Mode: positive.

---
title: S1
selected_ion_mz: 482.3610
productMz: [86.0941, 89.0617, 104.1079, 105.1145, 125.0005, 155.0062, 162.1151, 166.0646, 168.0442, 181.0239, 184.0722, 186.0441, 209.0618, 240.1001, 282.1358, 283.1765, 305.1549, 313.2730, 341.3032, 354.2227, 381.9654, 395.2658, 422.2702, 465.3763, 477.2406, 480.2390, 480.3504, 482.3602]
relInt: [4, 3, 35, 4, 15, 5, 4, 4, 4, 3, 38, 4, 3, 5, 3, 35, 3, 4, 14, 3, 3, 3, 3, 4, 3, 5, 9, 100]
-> Ion formula C24H53NO6P+; adduct and structure open. A better scan would help confirm this. Observed at 403 s.

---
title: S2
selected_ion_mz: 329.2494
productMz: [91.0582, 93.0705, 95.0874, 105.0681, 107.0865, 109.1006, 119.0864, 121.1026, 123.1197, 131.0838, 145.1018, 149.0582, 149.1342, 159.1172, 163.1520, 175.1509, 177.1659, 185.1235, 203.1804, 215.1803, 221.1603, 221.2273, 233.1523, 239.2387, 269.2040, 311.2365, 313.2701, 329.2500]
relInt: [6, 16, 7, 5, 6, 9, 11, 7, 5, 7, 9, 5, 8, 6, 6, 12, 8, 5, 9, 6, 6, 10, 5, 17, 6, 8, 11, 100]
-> Ion formula C22H33O2+; adduct and structure open. A better scan would help confirm this. Observed at 422 s.

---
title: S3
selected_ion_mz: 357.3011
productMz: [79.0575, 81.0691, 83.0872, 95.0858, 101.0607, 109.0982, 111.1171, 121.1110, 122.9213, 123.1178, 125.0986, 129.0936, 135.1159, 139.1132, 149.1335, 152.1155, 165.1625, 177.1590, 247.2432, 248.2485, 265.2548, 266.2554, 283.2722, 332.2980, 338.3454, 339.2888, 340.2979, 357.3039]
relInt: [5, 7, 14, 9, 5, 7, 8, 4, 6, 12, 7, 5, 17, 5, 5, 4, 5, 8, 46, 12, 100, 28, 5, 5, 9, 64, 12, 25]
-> Ion C21H41O4+, likely [M+H]+ of C21H40O4; structure open. A better scan would help confirm this. Estimated probability 0.84. Observed at 427 s.

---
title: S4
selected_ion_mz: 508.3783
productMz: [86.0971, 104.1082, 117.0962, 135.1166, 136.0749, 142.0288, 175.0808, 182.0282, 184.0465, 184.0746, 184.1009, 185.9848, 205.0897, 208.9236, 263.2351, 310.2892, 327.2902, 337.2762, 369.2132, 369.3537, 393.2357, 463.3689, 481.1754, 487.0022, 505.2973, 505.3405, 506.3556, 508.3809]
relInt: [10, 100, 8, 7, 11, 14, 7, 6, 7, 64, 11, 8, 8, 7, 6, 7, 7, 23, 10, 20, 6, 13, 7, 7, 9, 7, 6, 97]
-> Ion formula probably C26H55NO6P+. Estimated probability 0.83. Observed at 407 s.

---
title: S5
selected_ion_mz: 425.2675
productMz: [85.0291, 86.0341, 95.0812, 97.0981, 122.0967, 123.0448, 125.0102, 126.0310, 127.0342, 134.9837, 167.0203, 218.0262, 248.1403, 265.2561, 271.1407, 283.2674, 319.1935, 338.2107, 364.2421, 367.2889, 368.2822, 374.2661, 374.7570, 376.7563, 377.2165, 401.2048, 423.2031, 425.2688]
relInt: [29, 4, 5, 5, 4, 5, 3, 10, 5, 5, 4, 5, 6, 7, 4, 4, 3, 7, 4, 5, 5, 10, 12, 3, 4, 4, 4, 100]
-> Ion formula probably C27H37O4+. A better scan would help confirm this. Observed at 401 s.

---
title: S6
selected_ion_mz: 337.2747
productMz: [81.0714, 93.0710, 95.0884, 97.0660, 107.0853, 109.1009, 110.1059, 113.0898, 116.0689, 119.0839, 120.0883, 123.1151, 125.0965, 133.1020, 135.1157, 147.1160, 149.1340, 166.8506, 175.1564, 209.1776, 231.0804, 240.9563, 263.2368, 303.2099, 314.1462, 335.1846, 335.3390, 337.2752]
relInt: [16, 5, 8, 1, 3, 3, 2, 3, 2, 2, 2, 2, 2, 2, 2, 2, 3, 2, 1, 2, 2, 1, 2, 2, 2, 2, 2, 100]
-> Ion formula C21H37O3+; adduct and structure open. Observed at 400 s.

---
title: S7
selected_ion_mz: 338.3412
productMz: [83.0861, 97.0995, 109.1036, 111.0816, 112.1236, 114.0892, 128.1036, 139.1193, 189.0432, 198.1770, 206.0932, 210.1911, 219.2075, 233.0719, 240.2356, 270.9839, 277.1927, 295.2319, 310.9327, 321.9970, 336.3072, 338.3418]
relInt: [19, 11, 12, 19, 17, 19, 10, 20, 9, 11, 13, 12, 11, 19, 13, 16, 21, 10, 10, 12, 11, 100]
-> Ion formula probably C22H44NO+. A better scan would help confirm this. Observed at 421 s.

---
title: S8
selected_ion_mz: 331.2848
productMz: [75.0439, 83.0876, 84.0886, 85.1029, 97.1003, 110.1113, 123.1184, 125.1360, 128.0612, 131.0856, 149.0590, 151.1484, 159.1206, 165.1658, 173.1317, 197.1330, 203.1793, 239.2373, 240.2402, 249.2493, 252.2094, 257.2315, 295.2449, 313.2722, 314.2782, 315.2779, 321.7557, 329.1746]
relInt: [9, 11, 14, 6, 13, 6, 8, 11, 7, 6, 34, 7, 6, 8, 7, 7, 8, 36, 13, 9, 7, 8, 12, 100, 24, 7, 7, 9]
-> Ion C19H39O4+, likely [M+H]+ of C19H38O4; structure open. Observed at 418 s.

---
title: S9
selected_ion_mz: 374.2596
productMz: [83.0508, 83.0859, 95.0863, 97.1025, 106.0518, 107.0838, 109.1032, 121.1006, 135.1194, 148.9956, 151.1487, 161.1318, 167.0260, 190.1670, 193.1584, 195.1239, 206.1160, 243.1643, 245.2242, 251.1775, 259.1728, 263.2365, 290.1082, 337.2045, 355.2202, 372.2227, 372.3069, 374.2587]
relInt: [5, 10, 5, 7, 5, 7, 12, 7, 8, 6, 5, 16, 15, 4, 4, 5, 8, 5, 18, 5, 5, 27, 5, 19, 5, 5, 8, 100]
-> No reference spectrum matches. No confident formula. By mass alone: 151.1487 C11H19+, 95.0863 C7H11+, 83.0859 C6H11+. Observed at 406 s.

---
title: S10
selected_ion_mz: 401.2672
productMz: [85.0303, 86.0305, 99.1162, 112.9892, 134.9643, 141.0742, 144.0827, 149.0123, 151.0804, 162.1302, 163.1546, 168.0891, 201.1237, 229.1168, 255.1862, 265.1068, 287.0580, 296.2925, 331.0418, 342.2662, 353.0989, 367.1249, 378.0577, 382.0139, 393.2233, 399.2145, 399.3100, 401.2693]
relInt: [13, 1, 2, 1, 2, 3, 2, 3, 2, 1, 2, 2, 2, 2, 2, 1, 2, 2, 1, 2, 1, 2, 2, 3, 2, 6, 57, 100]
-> Ion formula C23H38NaO4+; adduct and structure open. This ion alone may not settle the call. Observed at 403 s.

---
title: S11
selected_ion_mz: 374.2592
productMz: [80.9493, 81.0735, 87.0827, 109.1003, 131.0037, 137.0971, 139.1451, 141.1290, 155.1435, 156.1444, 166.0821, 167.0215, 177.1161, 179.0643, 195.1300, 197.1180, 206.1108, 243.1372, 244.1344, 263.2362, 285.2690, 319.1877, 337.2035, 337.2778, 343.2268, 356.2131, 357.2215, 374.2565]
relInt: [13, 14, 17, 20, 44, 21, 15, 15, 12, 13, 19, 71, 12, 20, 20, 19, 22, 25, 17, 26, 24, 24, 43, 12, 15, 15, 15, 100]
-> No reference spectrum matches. No confident formula. By mass alone: 155.1435 C10H19O+, 137.0971 C9H13O+. Observed at 402 s.

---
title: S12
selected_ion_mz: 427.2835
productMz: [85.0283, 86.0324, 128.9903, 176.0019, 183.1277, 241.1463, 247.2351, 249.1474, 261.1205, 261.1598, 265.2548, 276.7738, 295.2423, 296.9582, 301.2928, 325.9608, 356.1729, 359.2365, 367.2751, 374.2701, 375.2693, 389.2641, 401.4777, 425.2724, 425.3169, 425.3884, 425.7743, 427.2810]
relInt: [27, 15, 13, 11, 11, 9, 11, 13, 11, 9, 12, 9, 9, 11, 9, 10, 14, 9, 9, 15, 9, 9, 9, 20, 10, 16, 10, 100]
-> Ion formula probably C25H40NaO4+. A better scan would help confirm this. Observed at 407 s.

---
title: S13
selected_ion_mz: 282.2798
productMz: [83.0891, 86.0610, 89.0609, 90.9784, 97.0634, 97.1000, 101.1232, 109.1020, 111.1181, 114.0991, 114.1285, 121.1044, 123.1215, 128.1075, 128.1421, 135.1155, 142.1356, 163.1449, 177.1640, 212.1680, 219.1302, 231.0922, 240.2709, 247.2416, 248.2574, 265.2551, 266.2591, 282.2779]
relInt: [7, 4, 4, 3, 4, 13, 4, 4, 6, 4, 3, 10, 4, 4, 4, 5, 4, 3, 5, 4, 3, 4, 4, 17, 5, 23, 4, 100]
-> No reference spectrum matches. No confident formula. Precursor loses NH3 to 265.2551, C2H2O to 240.2709. By mass alone: 128.1075 C7H14NO+, 114.1285 C7H16N+, 109.1020 C8H13+, 86.0610 C4H8NO+. Observed at 425 s.

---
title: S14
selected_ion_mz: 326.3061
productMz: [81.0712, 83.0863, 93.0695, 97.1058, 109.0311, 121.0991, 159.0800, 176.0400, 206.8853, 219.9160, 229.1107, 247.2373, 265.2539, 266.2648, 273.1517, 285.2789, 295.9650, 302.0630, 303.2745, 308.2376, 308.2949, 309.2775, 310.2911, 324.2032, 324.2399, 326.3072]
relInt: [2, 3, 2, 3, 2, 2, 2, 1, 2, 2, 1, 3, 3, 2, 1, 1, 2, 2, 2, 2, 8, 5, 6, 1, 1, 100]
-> Tentatively the lipid NAE 18:1 (C20H39NO2, [M+H]+). Observed at 409 s.

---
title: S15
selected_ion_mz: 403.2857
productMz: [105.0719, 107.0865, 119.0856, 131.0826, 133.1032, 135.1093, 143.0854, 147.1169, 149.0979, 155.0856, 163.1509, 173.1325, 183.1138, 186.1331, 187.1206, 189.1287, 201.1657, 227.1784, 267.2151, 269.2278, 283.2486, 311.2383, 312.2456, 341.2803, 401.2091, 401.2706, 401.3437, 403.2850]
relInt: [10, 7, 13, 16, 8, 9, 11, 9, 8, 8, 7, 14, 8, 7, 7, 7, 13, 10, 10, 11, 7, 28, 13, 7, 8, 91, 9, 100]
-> Ion formula probably C25H39O4+. Observed at 400 s.

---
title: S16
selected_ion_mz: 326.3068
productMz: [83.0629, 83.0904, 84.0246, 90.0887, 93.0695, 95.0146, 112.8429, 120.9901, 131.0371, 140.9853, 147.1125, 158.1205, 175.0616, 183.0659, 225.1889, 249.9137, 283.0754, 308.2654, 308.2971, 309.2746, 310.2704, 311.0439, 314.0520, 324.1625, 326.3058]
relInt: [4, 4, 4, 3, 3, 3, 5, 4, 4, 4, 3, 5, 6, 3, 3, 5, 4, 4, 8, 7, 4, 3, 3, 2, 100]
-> Ion formula C20H40NO2+; adduct and structure open. A better scan would help confirm this. Observed at 410 s.

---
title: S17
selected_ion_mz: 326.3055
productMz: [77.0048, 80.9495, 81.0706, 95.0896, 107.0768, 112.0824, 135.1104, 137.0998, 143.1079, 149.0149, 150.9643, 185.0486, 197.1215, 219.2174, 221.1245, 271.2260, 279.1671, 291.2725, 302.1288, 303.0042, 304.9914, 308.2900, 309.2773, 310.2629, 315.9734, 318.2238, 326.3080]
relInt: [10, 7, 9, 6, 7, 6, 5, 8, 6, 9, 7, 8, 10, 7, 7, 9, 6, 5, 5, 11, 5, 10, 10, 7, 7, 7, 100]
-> Ion formula C20H40NO2+; adduct and structure open. Observed at 407 s.

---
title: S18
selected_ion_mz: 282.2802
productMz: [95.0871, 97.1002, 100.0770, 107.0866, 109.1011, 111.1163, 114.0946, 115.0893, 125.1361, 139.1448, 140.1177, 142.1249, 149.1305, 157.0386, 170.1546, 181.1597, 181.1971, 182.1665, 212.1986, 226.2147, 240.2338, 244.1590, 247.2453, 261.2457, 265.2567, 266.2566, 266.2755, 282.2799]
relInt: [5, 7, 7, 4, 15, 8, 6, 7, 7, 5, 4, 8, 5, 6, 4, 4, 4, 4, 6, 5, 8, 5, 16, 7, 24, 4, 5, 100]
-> Ion formula C18H36NO+; adduct and structure open. Observed at 427 s.

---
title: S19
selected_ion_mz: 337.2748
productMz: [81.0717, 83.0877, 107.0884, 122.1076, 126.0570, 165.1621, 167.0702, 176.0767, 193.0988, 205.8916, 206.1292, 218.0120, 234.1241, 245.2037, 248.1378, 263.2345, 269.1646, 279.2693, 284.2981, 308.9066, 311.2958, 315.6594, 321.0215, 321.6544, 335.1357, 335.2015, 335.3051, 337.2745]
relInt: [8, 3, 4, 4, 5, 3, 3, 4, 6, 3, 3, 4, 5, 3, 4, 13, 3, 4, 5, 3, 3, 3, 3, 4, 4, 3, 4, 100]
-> Ion formula C21H37O3+; adduct and structure open. A better scan would help confirm this. Observed at 402 s.

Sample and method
Organism or sample type: Homo sapiens
Mass spectrometer: impact
Study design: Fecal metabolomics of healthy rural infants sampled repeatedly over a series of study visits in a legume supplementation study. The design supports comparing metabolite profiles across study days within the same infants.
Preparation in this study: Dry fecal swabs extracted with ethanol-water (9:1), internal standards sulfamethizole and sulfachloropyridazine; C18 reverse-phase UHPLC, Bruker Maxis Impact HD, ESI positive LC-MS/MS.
Material: feces
Clinical group: healthy
Method: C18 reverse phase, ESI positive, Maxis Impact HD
Extract: ethanol-water (9:1)
Time: day 6
Data set: Malawi Legume Study
Tags: Stool, metabolomics
